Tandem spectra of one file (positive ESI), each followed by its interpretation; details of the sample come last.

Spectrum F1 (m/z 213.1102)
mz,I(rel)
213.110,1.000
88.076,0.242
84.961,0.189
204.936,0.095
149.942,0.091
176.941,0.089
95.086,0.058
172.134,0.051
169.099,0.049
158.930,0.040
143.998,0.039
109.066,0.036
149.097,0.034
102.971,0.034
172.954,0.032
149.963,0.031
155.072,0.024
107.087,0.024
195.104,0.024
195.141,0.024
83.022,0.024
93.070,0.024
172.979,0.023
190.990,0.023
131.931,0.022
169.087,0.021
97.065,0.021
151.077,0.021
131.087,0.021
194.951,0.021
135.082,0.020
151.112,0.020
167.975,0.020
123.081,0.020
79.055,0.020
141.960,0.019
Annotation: Small ions: 88.076 C4H10NO+. No formula scored well. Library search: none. Observed at 1.5 min.

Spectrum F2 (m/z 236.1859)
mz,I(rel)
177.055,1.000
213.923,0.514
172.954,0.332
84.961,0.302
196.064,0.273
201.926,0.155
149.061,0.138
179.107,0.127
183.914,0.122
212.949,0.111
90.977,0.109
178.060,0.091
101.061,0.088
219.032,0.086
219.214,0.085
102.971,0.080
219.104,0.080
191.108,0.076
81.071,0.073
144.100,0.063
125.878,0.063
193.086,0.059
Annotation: Tentative composition C11H26NO4+. This ion alone may not settle the call. Much of the strong signal is not assigned to this ion. Observed at 1.5 min.

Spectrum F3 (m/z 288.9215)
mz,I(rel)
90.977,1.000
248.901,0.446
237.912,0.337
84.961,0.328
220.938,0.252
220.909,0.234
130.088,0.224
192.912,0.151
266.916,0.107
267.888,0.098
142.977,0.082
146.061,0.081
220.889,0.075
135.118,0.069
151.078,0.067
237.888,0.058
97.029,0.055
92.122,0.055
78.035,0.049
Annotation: Likely inorganic or metal-containing ion. Estimated probability 0.80. Observed at 1.5 min.

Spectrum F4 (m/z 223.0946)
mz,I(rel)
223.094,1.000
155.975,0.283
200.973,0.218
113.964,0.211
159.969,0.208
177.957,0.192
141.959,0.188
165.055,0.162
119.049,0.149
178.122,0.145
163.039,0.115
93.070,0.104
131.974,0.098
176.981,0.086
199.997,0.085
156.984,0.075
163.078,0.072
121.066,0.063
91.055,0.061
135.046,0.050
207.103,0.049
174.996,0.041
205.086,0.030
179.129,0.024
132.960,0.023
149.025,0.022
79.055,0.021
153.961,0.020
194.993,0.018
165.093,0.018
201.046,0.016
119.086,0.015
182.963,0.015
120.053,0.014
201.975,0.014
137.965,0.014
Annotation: Tentative composition C10H16NaO4+. This scan alone may not settle the call. Observed at 1.6 min.

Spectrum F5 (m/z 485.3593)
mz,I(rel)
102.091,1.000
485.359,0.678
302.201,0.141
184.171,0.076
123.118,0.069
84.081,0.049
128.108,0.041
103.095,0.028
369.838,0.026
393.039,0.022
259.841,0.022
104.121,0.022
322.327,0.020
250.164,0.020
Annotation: [M+H]+ of C26H48N2O6; best candidate, uncertain: CC1(C)CC(OC(=O)CCC(=O)OC2CC(C)(C)N(CCO)C(C)(C)C2)CC(C)(C)N1CCO. This scan alone may not settle the call. Estimated probability 0.60. Observed at 1.6 min.
Peaks: 485.359: C26H49N2O6+ (precursor); 128.108: C7H14NO+; 123.118: C9H15+; 102.091: C5H12NO+; 84.081: C5H10N+
Structure candidates for C26H48N2O6 [M+H]+, most likely first: CC1(C)CC(OC(=O)CCC(=O)OC2CC(C)(C)N(CCO)C(C)(C)C2)CC(C)(C)N1CCO: 0.60; CCON1C(C)(C)CC(OC(=O)CCC(=O)OC2CC(C)(C)N(OCC)C(C)(C)C2)CC1(C)C: 0.04; not listed: 0.36

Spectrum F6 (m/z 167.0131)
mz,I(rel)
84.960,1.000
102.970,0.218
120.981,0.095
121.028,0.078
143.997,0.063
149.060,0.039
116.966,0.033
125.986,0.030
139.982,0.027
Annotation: Likely inorganic or metal-containing ion. Estimated probability 0.80. Observed at 1.6 min.

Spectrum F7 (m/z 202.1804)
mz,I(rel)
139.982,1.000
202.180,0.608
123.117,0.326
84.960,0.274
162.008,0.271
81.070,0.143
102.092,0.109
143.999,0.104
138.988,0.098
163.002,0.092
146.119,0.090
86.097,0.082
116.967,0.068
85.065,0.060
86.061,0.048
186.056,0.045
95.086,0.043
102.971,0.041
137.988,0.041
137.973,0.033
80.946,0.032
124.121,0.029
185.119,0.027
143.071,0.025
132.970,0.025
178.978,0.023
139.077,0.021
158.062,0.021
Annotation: Ion formula C11H24NO2+; adduct and structure open. Much of the strong signal is not assigned to this ion. Observed at 1.6 min.

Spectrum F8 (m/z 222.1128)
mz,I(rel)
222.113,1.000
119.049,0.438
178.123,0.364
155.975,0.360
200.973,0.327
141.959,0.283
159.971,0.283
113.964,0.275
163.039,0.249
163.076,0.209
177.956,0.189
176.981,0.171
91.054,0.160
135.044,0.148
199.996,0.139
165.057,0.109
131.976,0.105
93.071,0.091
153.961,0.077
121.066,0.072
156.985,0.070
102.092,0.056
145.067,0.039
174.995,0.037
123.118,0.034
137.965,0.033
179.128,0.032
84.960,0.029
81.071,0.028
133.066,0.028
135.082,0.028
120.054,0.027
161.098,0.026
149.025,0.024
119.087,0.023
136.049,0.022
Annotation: Ion formula C12H16NO3+; adduct and structure open. Observed at 1.6 min.

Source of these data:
Sample origin: Zea mays
Mass spectrometer: Q-Exactive
Preparation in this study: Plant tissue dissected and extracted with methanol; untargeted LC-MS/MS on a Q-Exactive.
Run details: treatment: untreated control; extract: methanol; material: corn plant tissue
Study: Corn-Bacillus Interaction V
Accession: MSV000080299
